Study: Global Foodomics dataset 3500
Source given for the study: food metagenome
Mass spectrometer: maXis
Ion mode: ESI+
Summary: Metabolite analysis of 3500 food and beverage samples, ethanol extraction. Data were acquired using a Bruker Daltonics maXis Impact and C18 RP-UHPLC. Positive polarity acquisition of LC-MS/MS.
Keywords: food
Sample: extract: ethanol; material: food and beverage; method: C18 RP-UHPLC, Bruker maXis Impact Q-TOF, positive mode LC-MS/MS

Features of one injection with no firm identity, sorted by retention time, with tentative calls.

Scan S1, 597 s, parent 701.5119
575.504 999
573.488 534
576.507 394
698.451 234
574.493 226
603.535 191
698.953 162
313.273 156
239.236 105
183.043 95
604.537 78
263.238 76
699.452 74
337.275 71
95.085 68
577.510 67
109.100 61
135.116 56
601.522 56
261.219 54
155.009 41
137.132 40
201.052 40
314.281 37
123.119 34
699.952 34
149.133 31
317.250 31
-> [M+H]+ of C39H73O8P; a weak lead is 1-palmitoyl-2-linoleoyl-glycero-3-phosphoethanol, CCCCCC=CCC=CCCCCCCCC(=O)OC(COC(=O)CCCCCCCCCCCCCCC)COP(=O)(O)OCC or something close to it. Likely class: Glycerophospholipids.
Annotated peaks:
m/z 95.085 C7H11+
m/z 109.100 C8H13+
m/z 135.116 C10H15+
m/z 137.132 C10H17+
m/z 183.043 C5H12O5P+
m/z 239.236 C16H31O+
m/z 313.273 C19H37O3+
m/z 573.488 C37H65O4+
m/z 575.504 C37H67O4+
m/z 603.535 C39H71O4+
Possible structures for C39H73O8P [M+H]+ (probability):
1-palmitoyl-2-linoleoyl-glycero-3-phosphoethanol, CCCCCC=CCC=CCCCCCCCC(=O)OC(COC(=O)CCCCCCCCCCCCCCC)COP(=O)(O)OCC (0.53)
CCCCCC=CCC=CCCCCCCCC(=O)OCC(COP(=O)(O)OCC)OC(=O)CCCCCCCCCCCCCCC (0.13)
CCCCCC=CCC=CCCCCCCCC(=O)OC(COC(=O)C(C)CCCCCCCCCCCCC)COP(=O)(O)OCC (0.03)
none of these (0.31)

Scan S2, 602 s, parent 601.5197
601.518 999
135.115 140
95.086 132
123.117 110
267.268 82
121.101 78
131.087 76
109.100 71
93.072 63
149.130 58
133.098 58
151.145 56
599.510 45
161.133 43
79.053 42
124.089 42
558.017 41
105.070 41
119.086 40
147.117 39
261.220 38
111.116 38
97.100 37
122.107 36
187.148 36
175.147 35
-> Ion formula probably C39H69O4+.

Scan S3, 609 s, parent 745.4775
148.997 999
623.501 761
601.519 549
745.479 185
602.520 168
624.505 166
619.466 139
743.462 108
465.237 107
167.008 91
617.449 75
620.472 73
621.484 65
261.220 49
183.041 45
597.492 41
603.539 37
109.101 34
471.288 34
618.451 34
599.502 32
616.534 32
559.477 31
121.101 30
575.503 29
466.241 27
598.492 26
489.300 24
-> Likely formula C41H71O8P ([M+Na]+, ion C41H71NaO8P+). Likely class: Glycerophospholipids. This scan alone may not settle the call.
Annotated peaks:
m/z 148.997 C2H7NaO4P+
m/z 167.008 C2H9NaO5P+
m/z 261.220 C16H30NaO+
m/z 465.237 C23H39NaO6P+
m/z 601.519 C39H69O4+
m/z 621.484 C39H66NaO4+
m/z 623.501 C39H68NaO4+
m/z 745.479 precursor
Possible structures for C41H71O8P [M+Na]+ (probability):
CCC=CCC=CCC=CCCCCCCCC(=O)OC(COC(=O)CCCCCCCC=CCC=CCCCCC)COP(=O)(O)OCC (0.30)
none of these (0.70)

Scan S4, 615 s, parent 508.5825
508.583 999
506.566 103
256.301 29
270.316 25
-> Likely formula C35H73N ([M+H]+, ion C35H74N+).

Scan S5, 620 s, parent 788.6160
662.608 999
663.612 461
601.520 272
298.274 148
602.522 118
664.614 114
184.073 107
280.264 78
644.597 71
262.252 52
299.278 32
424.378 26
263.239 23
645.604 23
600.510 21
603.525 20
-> A weak lead: PC 36:1, C44H86NO8P, [M+H]+.
Annotated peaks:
m/z 184.073 C5H15NO4P+
m/z 262.252 C18H32N+
m/z 280.264 C18H34NO+
m/z 298.274 C18H36NO2+
m/z 644.597 C42H78NO3+
m/z 662.608 C42H80NO4+

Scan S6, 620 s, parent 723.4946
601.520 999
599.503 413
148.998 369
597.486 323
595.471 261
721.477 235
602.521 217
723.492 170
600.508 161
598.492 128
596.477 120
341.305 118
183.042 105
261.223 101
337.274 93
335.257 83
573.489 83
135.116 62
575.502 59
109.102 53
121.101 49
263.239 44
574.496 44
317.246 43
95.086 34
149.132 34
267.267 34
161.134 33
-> Likely formula C41H71O8P ([M+H]+, ion C41H72O8P+). Likely class: Glycerophospholipids. Another ion of the same compound would help confirm this.
Annotated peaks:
m/z 109.102 C8H13+
m/z 121.101 C9H13+
m/z 135.116 C10H15+
m/z 183.042 C5H12O5P+
m/z 335.257 C21H35O3+
m/z 337.274 C21H37O3+
m/z 341.305 C21H41O3+
m/z 573.489 C37H65O4+
m/z 575.502 C37H67O4+
m/z 599.503 C39H67O4+
m/z 601.520 C39H69O4+
m/z 723.492 precursor

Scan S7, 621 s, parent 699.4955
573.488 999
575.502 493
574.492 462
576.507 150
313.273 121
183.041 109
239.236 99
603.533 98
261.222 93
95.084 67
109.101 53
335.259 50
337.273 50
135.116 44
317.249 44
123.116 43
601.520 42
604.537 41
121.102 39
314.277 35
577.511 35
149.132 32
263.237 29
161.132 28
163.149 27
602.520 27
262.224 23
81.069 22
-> [M+H]+ of C39H71O8P; a weak lead is CCC=CCC=CCC=CCCCCCCCC(=O)OC(COC(=O)CCCCCCCCCCCCCCC)COP(=O)(O)OCC or something close to it. Likely class: Glycerophospholipids.
Annotated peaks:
m/z 109.101 C8H13+
m/z 123.116 C9H15+
m/z 183.041 C5H12O5P+
m/z 239.236 C16H31O+
m/z 261.222 C18H29O+
m/z 313.273 C19H37O3+
m/z 317.249 C21H33O2+
m/z 335.259 C21H35O3+
m/z 337.273 C21H37O3+
m/z 573.488 C37H65O4+
m/z 575.502 C37H67O4+
m/z 601.520 C39H69O4+
m/z 603.533 C39H71O4+
Possible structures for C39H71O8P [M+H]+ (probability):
CCC=CCC=CCC=CCCCCCCCC(=O)OC(COC(=O)CCCCCCCCCCCCCCC)COP(=O)(O)OCC (0.65)
none of these (0.35)

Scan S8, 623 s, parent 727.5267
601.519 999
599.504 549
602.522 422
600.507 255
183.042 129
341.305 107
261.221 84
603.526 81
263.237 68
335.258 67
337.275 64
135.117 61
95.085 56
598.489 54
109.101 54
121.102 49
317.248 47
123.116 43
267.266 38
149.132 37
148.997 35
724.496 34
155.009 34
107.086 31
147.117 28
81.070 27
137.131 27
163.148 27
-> [M+H]+ of C41H75O8P; a weak lead is CCCCCC=CCC=CCCCCCCCC(=O)OC(COC(=O)CCCCCCCC=CCCCCCCCC)COP(=O)(O)OCC or something close to it.
Annotated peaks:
m/z 95.085 C7H11+
m/z 109.101 C8H13+
m/z 121.102 C9H13+
m/z 123.116 C9H15+
m/z 135.117 C10H15+
m/z 183.042 C5H12O5P+
m/z 261.221 C18H29O+
m/z 263.237 C18H31O+
m/z 317.248 C21H33O2+
m/z 335.258 C21H35O3+
m/z 337.275 C21H37O3+
m/z 341.305 C21H41O3+
m/z 599.504 C39H67O4+
m/z 601.519 C39H69O4+
Possible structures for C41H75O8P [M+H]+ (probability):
CCCCCC=CCC=CCCCCCCCC(=O)OC(COC(=O)CCCCCCCC=CCCCCCCCC)COP(=O)(O)OCC (0.59)
CCCCCC=CCC=CCCCCCCCCCC(=O)OC(COC(=O)CCCCCCCC=CCCCCCC)COP(=O)(O)OCC (0.04)
none of these (0.37)

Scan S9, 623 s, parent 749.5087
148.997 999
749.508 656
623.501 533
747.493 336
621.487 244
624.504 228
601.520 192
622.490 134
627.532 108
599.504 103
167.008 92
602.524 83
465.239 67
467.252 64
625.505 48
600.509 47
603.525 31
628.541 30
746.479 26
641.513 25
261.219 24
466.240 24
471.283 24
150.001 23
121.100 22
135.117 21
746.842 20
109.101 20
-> [M+Na]+ of C41H75O8P; a weak lead is CCCCCC=CCC=CCCCCCCCC(=O)OC(COC(=O)CCCCCCCC=CCCCCCCCC)COP(=O)(O)OCC or something close to it. Likely class: Glycerophospholipids.
Annotated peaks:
m/z 148.997 C2H7NaO4P+
m/z 167.008 C2H9NaO5P+
m/z 465.239 C23H39NaO6P+
m/z 467.252 C23H41NaO6P+
m/z 599.504 C39H67O4+
m/z 601.520 C39H69O4+
m/z 627.532 C39H72NaO4+
m/z 749.508 precursor
Possible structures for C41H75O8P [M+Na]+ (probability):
CCCCCC=CCC=CCCCCCCCC(=O)OC(COC(=O)CCCCCCCC=CCCCCCCCC)COP(=O)(O)OCC (0.51)
CCC=CCC=CCC=CCCCCCCCCCC(=O)OC(COC(=O)CCCCCCCCCCCCCCC)COP(=O)(O)OCC (0.08)
CCCC=CCC=CCCCCCCCC(=O)OC(COC(=O)CCCCCCCCCC=CCCCCCCCC)COP(=O)(O)OCC (0.04)
none of these (0.37)

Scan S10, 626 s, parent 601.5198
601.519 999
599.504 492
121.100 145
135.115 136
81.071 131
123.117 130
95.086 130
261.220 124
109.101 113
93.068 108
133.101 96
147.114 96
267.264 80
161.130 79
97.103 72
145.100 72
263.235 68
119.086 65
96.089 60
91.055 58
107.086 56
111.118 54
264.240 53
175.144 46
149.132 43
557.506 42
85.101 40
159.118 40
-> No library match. Formula candidates: C39H69O4+ (score 0.60, explains 50%). If right, neutral C39H68O4, [M+H]+. If C39H69O4+: fragment formulas: 261.220 C18H29O+, 149.132 C11H17+, 133.101 C10H13+, 123.117 C9H15+, 119.086 C9H11+, 111.118 C8H15+, 109.101 C8H13+, 107.086 C8H11+, 95.086 C7H11+, 91.055 C7H7+, 85.101 C6H13+, 81.071 C6H9+.

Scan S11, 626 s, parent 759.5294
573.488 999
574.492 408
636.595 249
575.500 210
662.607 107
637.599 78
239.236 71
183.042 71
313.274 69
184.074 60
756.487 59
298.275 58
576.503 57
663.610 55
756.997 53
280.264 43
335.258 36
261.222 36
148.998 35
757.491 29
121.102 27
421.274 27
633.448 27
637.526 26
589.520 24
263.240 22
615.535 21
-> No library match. Formula candidates: C40H76N2O9P+ (score 0.10, explains 69%).

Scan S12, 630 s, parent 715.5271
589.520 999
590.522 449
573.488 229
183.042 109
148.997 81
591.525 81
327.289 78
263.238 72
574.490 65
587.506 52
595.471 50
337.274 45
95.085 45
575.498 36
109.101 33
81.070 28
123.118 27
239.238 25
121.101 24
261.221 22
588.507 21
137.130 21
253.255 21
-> Likely formula C40H75O8P ([M+H]+, ion C40H76O8P+). Likely class: Glycerophospholipids.
Annotated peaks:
m/z 95.085 C7H11+
m/z 183.042 C5H12O5P+
m/z 327.289 C20H39O3+
m/z 337.274 C21H37O3+
m/z 573.488 C37H65O4+
m/z 589.520 C38H69O4+
Possible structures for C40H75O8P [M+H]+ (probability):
CCCCCC=CCC=CCCCCCCCC(=O)OC(COC(=O)CCCCCCCCCCCCCCCC)COP(=O)(O)OCC (0.30)
CCCCCCC=CCC=CCCCCCCCC(=O)OC(COC(=O)CCCCCCCCCCCCCCC)COP(=O)(O)OCC (0.06)
none of these (0.64)

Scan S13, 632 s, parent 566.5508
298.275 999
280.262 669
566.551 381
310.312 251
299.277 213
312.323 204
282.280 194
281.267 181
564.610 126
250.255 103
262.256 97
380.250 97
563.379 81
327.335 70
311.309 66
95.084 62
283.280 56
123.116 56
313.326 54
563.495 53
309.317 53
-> Ion formula C36H72NO3+; adduct and structure open. This scan alone may not settle the call.

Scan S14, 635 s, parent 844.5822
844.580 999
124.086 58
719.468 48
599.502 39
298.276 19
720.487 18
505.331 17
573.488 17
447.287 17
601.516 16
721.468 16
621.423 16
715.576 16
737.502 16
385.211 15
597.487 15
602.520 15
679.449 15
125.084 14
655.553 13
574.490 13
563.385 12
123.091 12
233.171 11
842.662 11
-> Ion formula probably C47H84NNaO8P+.
Annotated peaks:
m/z 385.211 C18H35NaO5P+
m/z 573.488 C37H65O4+
m/z 737.502 C41H72NO8P+•
m/z 844.580 precursor

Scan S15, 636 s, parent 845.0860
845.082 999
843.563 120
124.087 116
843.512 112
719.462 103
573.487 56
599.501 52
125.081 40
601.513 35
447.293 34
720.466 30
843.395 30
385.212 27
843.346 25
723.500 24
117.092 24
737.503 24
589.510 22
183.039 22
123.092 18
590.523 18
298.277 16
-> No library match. Formula: undetermined. Fragments with one fitting formula: 124.087 C6H10N3+, 123.092 C7H11N2+.

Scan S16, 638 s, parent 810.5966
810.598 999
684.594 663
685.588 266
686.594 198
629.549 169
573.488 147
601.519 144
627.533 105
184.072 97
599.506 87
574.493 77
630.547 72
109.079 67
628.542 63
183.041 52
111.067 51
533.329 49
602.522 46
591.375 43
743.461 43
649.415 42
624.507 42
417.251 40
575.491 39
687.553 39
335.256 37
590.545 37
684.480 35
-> Ion formula probably C44H86NNaO8P+. This scan alone may not settle the call.
Annotated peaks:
m/z 335.256 C19H36NaO3+
m/z 601.519 C39H69O4+
m/z 624.507 C35H72NNaO4P+
m/z 810.598 precursor

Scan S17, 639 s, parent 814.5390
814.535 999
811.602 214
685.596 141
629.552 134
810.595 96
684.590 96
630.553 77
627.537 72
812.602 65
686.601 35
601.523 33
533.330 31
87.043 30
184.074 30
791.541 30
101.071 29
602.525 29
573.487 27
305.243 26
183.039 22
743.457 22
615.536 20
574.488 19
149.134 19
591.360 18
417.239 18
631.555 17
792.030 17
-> Ion formula C47H77NO8P+; adduct and structure open. This scan alone may not settle the call.

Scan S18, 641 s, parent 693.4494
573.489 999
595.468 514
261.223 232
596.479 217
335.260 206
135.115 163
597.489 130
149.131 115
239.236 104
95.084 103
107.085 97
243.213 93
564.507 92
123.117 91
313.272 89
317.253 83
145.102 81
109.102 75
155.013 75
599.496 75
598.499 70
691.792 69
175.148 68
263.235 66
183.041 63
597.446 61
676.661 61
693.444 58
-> Ion formula probably C37H67NaO8P+. Another ion of the same compound would help confirm this.

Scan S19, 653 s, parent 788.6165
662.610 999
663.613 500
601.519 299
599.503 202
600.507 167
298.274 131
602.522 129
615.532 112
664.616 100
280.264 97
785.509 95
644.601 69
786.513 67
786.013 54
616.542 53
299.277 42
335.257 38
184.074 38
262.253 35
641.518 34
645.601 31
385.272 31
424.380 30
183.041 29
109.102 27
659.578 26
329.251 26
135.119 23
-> A weak lead: PC 36:1, C44H86NO8P, [M+H]+.
Annotated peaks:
m/z 280.264 C18H34NO+
m/z 298.274 C18H36NO2+
m/z 616.542 C36H75NO4P+
m/z 662.610 C42H80NO4+
